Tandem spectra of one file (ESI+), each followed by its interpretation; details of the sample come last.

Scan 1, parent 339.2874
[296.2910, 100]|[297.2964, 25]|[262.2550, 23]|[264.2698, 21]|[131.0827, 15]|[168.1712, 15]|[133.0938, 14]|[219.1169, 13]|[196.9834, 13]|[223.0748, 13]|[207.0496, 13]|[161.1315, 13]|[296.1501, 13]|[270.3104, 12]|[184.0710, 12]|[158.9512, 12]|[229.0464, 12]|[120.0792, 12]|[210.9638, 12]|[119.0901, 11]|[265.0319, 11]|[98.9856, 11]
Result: Unknown. Retention time: 6.6 min.

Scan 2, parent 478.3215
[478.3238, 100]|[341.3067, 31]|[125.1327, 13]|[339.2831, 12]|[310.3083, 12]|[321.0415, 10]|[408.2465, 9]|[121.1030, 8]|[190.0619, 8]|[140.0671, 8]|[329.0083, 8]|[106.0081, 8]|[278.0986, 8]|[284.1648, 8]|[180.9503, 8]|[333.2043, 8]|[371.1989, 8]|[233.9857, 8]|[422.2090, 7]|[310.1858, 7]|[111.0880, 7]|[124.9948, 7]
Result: Small ions: 125.1327 C9H17+. Retention time: 6.9 min.

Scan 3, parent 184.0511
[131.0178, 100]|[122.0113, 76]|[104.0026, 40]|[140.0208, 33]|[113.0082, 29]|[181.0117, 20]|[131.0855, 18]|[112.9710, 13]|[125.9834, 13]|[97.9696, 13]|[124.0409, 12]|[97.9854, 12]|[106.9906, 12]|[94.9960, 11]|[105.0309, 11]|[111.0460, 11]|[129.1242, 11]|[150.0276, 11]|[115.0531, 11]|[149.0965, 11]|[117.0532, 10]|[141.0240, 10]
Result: No annotation. Retention time: 6.2 min.

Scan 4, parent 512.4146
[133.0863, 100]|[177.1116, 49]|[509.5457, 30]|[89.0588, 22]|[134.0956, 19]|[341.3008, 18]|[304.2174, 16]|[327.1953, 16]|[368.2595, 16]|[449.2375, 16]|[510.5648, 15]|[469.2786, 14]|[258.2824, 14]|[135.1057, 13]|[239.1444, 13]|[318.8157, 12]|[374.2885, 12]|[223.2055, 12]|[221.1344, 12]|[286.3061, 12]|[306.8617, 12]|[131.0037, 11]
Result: Ion formula probably C26H58NO8+. Retention time: 7.1 min.

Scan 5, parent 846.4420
[437.1909, 100] C33H25O+|[415.2108, 83] C24H31O6+|[119.0858, 45] C9H11+|[281.1377, 16] C15H21O5+|[339.2929, 9]|[416.2100, 9] C16H34NO11+|[542.3247, 8] C35H44NO4+|[228.1747, 8] C16H22N+|[184.0761, 7] C12H10NO+|[358.0690, 7] C21H12NO5+|[433.2598, 7]|[243.1504, 7]|[281.1901, 7] C20H25O+|[352.1353, 7]|[774.6292, 7]|[135.0792, 6] C9H11O+|[481.2697, 6] C33H37O3+|[394.1988, 6] C24H28NO4+|[453.1638, 6] C36H21+|[265.1419, 6] C15H21O4+|[227.1788, 6] C17H23+|[435.1570, 6] C29H23O4+
Result: Ion formula probably C48H64NO12+. Another ion of the same compound would help confirm this. Confidence 0.52. Retention time: 6.0 min.

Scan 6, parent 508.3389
[184.0730, 100] C5H15NO4P+|[313.2724, 15] C19H37O3+ (C6H14NO4P lost)|[508.3321, 14] C25H51NO7P+ (precursor)|[104.1087, 14]|[146.9812, 11]|[475.2101, 11]|[339.2921, 9]|[155.0162, 8]|[172.1204, 8]|[365.3064, 8]|[459.2483, 7]|[478.3395, 7]|[241.0042, 6]|[467.1933, 6]|[185.0772, 6]|[297.0793, 6]|[340.2924, 6]|[477.2334, 6]|[327.2837, 6]|[313.1972, 6]|[124.9996, 6] C2H6O4P+|[338.2675, 6] C20H36NO3+ (C5H15O4P lost)
Result: Likely the lipid LPC 17:1 (C25H50NO7P, [M+H]+). Confidence 0.75. Retention time: 6.5 min.

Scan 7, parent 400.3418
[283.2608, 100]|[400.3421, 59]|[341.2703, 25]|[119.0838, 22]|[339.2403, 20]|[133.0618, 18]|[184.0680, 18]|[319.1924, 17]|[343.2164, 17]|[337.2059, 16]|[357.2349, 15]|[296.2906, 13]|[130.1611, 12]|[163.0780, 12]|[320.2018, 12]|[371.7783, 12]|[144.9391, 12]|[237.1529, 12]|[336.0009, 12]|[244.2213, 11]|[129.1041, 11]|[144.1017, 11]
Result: Ion formula probably C23H46NO4+. Retention time: 6.8 min.

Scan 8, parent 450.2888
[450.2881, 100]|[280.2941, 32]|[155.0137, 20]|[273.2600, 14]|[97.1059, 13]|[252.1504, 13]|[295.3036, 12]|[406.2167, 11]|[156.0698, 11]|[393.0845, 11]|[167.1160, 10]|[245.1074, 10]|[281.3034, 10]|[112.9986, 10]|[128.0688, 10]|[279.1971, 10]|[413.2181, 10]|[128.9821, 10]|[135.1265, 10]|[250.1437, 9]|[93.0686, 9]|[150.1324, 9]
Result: Unknown. Retention time: 6.7 min.

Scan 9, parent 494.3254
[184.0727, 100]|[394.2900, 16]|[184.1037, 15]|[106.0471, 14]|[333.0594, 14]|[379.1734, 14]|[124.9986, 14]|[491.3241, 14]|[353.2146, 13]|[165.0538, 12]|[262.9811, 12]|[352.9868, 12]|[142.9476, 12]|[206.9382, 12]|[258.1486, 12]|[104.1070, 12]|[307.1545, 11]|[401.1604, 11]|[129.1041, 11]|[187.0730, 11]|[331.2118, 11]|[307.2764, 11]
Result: Small ions: 104.1070 C5H14NO+. Retention time: 5.5 min.

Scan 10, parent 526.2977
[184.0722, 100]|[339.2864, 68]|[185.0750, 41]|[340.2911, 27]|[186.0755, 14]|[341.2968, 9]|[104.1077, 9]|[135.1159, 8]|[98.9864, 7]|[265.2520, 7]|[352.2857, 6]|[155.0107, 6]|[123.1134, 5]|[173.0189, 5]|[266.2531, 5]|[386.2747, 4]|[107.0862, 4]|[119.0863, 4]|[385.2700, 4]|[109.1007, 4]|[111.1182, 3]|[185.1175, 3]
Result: Small ions: 135.1159 C10H15+, 104.1077 C5H14NO+. Retention time: 6.3 min.

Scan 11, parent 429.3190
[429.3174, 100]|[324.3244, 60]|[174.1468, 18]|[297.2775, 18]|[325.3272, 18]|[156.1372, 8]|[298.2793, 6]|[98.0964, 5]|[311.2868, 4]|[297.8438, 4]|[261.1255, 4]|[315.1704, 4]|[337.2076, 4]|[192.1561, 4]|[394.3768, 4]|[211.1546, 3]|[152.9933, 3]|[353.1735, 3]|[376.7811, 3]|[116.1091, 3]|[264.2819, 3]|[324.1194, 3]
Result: Precursor loses C5H8O4 to 297.2775. Small ions: 98.0964 C6H12N+. Retention time: 7.2 min.

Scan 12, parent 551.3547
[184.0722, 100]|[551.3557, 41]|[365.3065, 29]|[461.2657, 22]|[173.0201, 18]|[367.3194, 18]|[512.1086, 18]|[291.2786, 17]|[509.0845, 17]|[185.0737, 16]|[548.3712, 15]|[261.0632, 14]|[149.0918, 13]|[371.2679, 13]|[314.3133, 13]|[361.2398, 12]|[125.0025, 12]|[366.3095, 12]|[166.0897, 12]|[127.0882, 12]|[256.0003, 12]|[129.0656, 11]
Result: Not annotated. Retention time: 6.7 min.

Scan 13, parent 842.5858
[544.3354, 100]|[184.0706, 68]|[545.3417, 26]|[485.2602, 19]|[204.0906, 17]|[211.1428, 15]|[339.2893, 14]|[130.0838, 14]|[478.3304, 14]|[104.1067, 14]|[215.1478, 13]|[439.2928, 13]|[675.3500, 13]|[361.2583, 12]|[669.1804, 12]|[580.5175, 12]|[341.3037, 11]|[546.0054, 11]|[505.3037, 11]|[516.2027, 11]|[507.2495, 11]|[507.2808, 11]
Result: Ion formula probably C46H85NO10P+. Retention time: 6.7 min.

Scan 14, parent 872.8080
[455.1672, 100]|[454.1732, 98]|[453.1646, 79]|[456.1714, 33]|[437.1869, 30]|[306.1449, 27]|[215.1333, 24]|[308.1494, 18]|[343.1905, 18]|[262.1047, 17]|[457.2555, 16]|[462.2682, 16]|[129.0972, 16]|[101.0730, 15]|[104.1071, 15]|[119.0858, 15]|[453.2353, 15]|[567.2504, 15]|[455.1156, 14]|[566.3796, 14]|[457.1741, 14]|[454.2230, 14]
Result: Small ions: 119.0858 C9H11+, 104.1071 C5H14NO+. Retention time: 5.9 min.

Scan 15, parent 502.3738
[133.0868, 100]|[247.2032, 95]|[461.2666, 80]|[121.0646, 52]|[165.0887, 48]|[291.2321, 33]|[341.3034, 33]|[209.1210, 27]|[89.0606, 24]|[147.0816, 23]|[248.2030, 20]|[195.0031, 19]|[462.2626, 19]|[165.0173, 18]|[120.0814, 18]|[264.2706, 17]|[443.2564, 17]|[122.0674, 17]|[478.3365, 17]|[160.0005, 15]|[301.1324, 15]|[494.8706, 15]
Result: Ion formula probably C27H52NO7+. A better scan would help confirm this. Retention time: 7.1 min.

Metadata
Organism or sample type: Homo sapiens
Instrument: maXis
Sample metadata: treatment: uncultured sputum; material: cystic fibrosis sputum; clinical group: cystic fibrosis
Project: WinCF pH Experiment Dec 2015
